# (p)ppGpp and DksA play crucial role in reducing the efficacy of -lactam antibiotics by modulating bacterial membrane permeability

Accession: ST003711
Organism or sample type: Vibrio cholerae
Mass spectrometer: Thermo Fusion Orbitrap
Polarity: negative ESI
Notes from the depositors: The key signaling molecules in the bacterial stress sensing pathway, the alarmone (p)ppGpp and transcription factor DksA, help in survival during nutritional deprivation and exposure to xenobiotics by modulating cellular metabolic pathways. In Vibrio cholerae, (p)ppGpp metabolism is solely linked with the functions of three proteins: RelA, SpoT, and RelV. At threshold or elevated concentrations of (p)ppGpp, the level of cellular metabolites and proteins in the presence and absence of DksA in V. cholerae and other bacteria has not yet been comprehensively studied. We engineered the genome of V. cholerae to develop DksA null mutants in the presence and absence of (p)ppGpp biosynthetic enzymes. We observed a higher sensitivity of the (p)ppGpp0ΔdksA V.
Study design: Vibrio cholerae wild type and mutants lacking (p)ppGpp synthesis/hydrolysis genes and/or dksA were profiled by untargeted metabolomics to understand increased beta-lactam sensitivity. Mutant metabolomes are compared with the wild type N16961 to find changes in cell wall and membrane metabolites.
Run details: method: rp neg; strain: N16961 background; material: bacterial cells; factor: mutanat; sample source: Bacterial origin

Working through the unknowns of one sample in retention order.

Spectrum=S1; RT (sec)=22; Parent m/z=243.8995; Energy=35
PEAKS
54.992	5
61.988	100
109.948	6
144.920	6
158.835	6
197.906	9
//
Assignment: Reads as inorganic or metal-containing ion. This scan alone may not settle the call.

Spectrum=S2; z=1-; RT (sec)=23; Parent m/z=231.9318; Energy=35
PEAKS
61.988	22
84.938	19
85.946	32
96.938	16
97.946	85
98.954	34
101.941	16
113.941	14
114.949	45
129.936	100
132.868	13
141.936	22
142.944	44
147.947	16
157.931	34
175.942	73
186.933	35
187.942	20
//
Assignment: Reads as inorganic or metal-containing ion.

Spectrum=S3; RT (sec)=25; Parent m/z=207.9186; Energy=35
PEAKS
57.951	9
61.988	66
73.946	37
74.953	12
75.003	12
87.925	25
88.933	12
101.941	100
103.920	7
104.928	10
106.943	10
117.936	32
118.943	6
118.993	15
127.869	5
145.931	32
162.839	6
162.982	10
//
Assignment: Reads as inorganic or metal-containing ion. The spectrum may be mixed.

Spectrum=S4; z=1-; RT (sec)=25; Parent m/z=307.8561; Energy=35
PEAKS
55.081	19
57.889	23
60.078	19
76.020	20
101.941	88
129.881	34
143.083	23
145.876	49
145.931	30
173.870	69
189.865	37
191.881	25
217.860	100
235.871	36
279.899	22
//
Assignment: Reads as inorganic or metal-containing ion.

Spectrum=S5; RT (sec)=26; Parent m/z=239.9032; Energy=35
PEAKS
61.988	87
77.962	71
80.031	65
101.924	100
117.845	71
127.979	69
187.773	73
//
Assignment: Reads as inorganic or metal-containing ion.

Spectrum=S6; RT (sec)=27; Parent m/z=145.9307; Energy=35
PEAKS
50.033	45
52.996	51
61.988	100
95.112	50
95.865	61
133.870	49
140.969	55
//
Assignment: Reads as inorganic or metal-containing ion. This scan alone may not settle the call.

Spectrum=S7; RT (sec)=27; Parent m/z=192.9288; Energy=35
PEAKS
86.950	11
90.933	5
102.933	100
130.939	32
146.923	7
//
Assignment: Reads as inorganic or metal-containing ion.

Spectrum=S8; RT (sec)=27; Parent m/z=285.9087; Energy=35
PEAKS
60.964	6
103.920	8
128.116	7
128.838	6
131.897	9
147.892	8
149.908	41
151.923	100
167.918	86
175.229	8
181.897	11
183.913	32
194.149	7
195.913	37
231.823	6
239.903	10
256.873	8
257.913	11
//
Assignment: Reads as inorganic or metal-containing ion.

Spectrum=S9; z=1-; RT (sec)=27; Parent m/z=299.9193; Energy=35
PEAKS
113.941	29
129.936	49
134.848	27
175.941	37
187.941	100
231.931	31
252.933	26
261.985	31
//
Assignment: Reads as inorganic or metal-containing ion.

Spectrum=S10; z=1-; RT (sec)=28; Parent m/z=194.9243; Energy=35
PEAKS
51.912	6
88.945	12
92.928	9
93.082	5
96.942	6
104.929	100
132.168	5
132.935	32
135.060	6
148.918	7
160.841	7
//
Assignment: Reads as inorganic or metal-containing ion.

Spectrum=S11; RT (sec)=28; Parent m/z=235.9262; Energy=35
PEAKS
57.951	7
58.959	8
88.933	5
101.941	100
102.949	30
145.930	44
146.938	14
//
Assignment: Reads as inorganic or metal-containing ion.

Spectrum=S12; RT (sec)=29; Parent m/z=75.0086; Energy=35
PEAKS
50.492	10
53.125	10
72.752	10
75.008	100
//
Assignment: Composition C2H3O3-; not identified further. This scan alone may not settle the call.

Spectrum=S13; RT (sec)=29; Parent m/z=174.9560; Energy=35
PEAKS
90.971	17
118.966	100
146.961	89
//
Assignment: Probably not a sample metabolite as such: calcium adduct ion, CaC3H3O6-.

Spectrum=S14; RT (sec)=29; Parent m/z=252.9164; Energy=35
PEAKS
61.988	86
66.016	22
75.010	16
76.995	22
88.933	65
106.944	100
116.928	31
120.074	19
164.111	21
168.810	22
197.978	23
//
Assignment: Reads as inorganic or metal-containing ion.

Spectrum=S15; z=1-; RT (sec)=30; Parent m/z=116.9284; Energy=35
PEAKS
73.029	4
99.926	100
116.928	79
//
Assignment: Reads as inorganic or metal-containing ion.

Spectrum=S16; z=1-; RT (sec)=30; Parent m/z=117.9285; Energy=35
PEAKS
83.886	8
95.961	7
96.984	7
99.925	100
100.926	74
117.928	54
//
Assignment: Reads as inorganic or metal-containing ion.

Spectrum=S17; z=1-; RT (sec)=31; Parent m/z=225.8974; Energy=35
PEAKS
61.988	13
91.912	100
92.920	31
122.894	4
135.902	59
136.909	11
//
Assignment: Reads as inorganic or metal-containing ion.

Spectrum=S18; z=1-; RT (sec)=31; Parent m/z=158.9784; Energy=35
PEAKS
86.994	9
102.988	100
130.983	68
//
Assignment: Probably not a sample metabolite as such: magnesium adduct ion, MgC3H3O6-.

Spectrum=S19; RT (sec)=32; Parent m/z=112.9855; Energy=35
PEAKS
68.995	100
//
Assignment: Likely Trifluoroacetic acid, O=C(O)C(F)(F)F (C2HF3O2, [M-H]-).
Chance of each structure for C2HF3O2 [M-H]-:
- Trifluoroacetic acid, O=C(O)C(F)(F)F 0.81
- other 0.19
Annotated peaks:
- m/z 68.995 CF3- (CO2 lost)

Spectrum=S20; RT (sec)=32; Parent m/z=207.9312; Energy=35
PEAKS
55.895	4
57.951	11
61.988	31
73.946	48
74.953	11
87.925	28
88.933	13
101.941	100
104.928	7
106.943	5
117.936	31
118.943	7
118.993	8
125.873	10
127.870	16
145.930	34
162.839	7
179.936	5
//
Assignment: Reads as inorganic or metal-containing ion.

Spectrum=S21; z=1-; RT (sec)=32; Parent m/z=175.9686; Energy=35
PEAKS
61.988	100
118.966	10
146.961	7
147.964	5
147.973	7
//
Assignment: Reads as inorganic or metal-containing ion.

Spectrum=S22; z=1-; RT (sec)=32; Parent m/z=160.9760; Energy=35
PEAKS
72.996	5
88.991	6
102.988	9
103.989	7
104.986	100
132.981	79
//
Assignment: Reads as inorganic or metal-containing ion.

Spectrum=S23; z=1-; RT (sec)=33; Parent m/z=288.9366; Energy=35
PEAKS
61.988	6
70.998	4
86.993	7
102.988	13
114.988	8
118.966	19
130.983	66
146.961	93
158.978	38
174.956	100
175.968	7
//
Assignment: Reads as inorganic or metal-containing ion.

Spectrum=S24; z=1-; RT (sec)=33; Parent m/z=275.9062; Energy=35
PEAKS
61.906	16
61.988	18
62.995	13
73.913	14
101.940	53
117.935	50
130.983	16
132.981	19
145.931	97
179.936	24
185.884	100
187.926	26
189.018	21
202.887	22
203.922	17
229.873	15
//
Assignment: Reads as inorganic or metal-containing ion.

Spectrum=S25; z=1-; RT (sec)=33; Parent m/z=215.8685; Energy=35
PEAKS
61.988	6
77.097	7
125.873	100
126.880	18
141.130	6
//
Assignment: Reads as inorganic or metal-containing ion. This scan alone may not settle the call.
